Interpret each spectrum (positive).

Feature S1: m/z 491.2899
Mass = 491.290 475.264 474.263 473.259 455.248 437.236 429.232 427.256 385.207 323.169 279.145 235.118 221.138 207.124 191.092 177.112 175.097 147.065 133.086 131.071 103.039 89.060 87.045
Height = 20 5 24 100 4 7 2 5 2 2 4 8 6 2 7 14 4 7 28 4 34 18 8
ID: Ion formula probably C28H44O5P+. The call may need more than this one scan. tR 164 s.

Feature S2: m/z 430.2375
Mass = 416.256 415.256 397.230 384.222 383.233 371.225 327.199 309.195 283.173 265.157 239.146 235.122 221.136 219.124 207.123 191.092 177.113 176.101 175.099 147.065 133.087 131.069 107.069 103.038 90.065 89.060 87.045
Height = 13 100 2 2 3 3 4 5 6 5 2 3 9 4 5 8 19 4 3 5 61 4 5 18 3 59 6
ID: By mass alone: 103.038 C4H7O3+, 89.060 C4H9O2+. Commonly read as 89.060 (polyethylene glycol unit), though other structures fit. tR 160 s.

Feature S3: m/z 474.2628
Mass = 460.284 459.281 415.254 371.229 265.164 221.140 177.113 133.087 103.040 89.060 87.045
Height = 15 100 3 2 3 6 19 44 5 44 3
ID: By mass alone: 89.060 C4H9O2+. Commonly read as 89.060 (polyethylene glycol unit), though other structures fit. tR 163 s.

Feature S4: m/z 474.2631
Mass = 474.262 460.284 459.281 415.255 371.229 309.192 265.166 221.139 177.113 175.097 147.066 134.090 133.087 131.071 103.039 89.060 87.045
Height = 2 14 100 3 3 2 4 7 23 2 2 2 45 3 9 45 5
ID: By mass alone: 103.039 C4H7O3+, 89.060 C4H9O2+. Commonly read as 89.060 (polyethylene glycol unit), though other structures fit. tR 163 s.

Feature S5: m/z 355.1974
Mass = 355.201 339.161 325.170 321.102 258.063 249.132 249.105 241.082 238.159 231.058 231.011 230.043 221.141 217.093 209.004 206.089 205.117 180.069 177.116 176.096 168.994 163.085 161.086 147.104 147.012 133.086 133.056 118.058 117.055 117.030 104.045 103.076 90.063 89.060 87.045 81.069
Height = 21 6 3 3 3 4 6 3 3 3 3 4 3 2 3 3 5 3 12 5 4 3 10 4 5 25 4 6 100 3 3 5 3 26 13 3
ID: Ion formula probably C15H31O9+. A better scan would help confirm this. tR 161 s.
Fragment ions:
- 89.060 C4H9O2+
- 103.076 C5H11O2+
- 117.055 C5H9O3+
- 249.132 C11H21O6+
Candidates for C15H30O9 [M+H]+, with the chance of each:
- O=C(O)CCOCCOCCOCCOCCOCCOCCO, p=0.27
- COC(=O)COCCOCCOCCOCCOCCOCCO, p=0.11
- none of these, p=0.62

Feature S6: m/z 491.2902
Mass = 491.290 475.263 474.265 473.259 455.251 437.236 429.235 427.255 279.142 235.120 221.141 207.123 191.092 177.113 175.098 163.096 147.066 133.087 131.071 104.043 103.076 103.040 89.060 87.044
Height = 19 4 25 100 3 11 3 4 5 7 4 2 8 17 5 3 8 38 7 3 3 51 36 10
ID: Ion formula probably C28H44O5P+. The call may need more than this one scan. tR 163 s.

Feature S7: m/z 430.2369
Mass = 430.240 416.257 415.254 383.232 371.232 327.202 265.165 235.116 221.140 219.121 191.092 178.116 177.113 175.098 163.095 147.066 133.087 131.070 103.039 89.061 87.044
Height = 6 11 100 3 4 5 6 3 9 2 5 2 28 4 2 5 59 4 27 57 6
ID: By mass alone: 103.039 C4H7O3+, 87.044 C4H7O2+. tR 159 s.

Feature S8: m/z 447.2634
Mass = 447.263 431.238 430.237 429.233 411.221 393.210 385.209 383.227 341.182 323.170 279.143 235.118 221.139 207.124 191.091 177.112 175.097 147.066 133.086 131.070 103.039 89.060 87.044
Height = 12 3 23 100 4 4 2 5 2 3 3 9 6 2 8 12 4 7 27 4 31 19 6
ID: By mass alone: 103.039 C4H7O3+, 89.060 C4H9O2+, 87.044 C4H7O2+. Commonly read as 89.060 (polyethylene glycol unit), though other structures fit. tR 158 s.

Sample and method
Organism or sample type: Homo sapiens
Mass spectrometer: maXis
Preparation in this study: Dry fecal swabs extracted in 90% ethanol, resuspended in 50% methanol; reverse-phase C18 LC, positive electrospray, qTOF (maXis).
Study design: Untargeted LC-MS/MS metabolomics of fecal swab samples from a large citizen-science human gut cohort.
Material: feces
Extract: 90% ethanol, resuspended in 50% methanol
Clinical group: unhealthy (not otherwise specified)
Title: AmericanGut3K dataset
MassIVE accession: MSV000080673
